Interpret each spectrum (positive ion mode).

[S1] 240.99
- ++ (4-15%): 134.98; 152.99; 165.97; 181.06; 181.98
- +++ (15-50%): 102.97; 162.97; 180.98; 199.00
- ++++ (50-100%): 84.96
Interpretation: Reads as inorganic or metal-containing ion. Observed at 115 s.

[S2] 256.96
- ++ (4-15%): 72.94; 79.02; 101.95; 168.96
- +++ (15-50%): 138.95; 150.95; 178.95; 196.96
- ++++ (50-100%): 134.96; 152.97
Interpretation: Reads as inorganic or metal-containing ion. Observed at 116 s.

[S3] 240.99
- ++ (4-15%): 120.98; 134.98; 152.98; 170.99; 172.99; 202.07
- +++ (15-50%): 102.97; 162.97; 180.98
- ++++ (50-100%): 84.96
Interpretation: Reads as inorganic or metal-containing ion. Observed at 117 s.

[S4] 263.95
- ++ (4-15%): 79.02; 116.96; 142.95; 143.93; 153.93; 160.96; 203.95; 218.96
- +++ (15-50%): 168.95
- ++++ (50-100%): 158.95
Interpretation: Reads as inorganic or metal-containing ion. Observed at 118 s.

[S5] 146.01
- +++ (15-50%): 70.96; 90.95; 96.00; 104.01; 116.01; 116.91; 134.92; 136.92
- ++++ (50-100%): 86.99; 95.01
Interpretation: Reads as inorganic or metal-containing ion. A better scan would help confirm this. Observed at 119 s.

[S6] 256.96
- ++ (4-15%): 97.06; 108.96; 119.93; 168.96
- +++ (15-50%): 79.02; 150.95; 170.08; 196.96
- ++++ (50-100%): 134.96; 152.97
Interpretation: Reads as inorganic or metal-containing ion. Observed at 129 s.

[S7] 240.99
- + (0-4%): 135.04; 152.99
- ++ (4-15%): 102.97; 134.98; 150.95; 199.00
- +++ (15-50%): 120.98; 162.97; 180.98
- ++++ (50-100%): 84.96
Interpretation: Reads as inorganic or metal-containing ion. Observed at 129 s.

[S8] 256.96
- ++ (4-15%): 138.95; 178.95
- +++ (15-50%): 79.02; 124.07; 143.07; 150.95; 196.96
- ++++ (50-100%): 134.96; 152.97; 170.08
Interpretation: Reads as inorganic or metal-containing ion. A better scan would help confirm this. Observed at 132 s.

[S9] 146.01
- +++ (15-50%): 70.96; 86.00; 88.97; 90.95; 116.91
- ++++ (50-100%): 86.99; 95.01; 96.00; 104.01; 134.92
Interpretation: Reads as inorganic or metal-containing ion. A better scan would help confirm this. Observed at 137 s.

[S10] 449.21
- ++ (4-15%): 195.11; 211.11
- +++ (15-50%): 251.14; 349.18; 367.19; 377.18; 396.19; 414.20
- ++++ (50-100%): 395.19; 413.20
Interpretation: Best ion formula, uncertain: C24H33O8+. Observed at 148 s.

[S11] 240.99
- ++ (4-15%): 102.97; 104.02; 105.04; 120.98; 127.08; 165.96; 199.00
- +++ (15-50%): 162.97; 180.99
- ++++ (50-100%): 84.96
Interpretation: Reads as inorganic or metal-containing ion. Observed at 153 s.

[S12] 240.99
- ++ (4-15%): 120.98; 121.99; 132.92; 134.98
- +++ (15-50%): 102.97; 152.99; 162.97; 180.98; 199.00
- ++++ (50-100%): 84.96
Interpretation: Reads as inorganic or metal-containing ion. A better scan would help confirm this. Observed at 154 s.

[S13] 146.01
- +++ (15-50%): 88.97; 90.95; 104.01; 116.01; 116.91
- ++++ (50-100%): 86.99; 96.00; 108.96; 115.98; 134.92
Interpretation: Reads as inorganic or metal-containing ion. A better scan would help confirm this. Observed at 168 s.

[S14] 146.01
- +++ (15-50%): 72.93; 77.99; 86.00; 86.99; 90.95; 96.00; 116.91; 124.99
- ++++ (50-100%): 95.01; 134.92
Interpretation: Reads as inorganic or metal-containing ion. A better scan would help confirm this. Observed at 173 s.

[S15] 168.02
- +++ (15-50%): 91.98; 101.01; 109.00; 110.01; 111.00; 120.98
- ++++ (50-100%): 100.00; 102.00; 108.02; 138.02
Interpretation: Reads as magnesium adduct ion (MgC5H8N2OS+). Observed at 181 s.

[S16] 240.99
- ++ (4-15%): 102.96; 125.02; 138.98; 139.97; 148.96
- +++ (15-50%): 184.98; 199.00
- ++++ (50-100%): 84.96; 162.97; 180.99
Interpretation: Reads as inorganic or metal-containing ion. A better scan would help confirm this. Observed at 187 s.

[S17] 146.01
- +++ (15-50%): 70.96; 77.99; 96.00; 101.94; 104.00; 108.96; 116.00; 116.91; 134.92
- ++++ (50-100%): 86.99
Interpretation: Reads as inorganic or metal-containing ion. A better scan would help confirm this. Observed at 191 s.

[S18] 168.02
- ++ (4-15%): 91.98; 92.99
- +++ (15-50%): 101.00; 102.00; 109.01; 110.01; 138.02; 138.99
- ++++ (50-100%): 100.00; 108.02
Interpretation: Reads as magnesium adduct ion (MgC5H8N2OS+). Observed at 196 s.

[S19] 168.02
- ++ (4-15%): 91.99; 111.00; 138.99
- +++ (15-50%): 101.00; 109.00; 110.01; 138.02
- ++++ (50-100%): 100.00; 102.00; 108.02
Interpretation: Reads as magnesium adduct ion (MgC5H8N2OS+). Observed at 197 s.

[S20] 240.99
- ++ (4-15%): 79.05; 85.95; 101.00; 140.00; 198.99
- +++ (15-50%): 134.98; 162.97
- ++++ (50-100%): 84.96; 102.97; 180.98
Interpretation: Reads as inorganic or metal-containing ion. A better scan would help confirm this. Observed at 200 s.

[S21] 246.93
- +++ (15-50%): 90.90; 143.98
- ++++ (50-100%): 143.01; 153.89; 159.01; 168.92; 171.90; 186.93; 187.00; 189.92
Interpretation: Reads as inorganic or metal-containing ion. A better scan would help confirm this. Observed at 202 s.

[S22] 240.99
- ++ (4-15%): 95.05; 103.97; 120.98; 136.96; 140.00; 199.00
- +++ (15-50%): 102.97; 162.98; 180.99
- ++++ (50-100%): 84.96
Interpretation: Reads as inorganic or metal-containing ion. Observed at 203 s.

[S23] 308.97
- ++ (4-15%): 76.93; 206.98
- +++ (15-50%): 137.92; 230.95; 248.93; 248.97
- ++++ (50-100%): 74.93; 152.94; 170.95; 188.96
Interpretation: Reads as inorganic or metal-containing ion. Observed at 204 s.

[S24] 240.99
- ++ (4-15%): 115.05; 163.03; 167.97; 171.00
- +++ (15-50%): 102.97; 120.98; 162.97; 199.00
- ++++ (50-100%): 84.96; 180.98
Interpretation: Reads as inorganic or metal-containing ion. Observed at 204 s.

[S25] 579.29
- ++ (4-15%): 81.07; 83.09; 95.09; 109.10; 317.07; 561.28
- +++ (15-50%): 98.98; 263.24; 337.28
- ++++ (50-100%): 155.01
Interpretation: Best ion formula, uncertain: C27H48O11P+. Observed at 221 s.

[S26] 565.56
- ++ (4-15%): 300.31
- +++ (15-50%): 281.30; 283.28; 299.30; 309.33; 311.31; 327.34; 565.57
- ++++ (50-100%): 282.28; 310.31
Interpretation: Likely N-[2-(hexadecanoylamino)ethyl]octadecanamide, CCCCCCCCCCCCCCCCCC(=O)NCCNC(=O)CCCCCCCCCCCCCCC or a close isomer (C36H72N2O2, [M+H]+). Observed at 341 s.
Structure candidates for C36H72N2O2 [M+H]+, most likely first: N-[2-(hexadecanoylamino)ethyl]octadecanamide, CCCCCCCCCCCCCCCCCC(=O)NCCNC(=O)CCCCCCCCCCCCCCC: 73%; not listed: 27%

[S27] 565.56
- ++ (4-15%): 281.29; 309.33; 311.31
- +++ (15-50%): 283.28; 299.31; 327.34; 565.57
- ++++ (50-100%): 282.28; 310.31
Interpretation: Likely N-[2-(hexadecanoylamino)ethyl]octadecanamide, CCCCCCCCCCCCCCCCCC(=O)NCCNC(=O)CCCCCCCCCCCCCCC or a close isomer (C36H72N2O2, [M+H]+). Observed at 342 s.
Structure candidates for C36H72N2O2 [M+H]+, most likely first: N-[2-(hexadecanoylamino)ethyl]octadecanamide, CCCCCCCCCCCCCCCCCC(=O)NCCNC(=O)CCCCCCCCCCCCCCC: 73%; not listed: 27%

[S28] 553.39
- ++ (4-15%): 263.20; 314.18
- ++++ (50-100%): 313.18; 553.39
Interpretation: Ion C30H58NaO5S+, likely [M+Na]+ of C30H58O5S; structure open. Observed at 349 s.
Structure candidates for C30H58O5S [M+Na]+, most likely first: Didodecyl 3,3'-sulphinylbispropionate, CCCCCCCCCCCCOC(=O)CC[S+]([O-])CCC(=O)OCCCCCCCCCCCC: 37%; not listed: 63%

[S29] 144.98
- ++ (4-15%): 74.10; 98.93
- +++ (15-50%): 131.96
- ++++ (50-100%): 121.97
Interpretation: Reads as inorganic or metal-containing ion. A better scan would help confirm this. Observed at 393 s.

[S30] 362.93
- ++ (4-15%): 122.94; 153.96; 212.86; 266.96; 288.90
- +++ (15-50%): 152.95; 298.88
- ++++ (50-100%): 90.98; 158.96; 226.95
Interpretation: Reads as inorganic or metal-containing ion. A better scan would help confirm this. Observed at 437 s.

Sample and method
Acquired on: Maxis II HD Bruker q-TOF
This injection: run type: standard
Title: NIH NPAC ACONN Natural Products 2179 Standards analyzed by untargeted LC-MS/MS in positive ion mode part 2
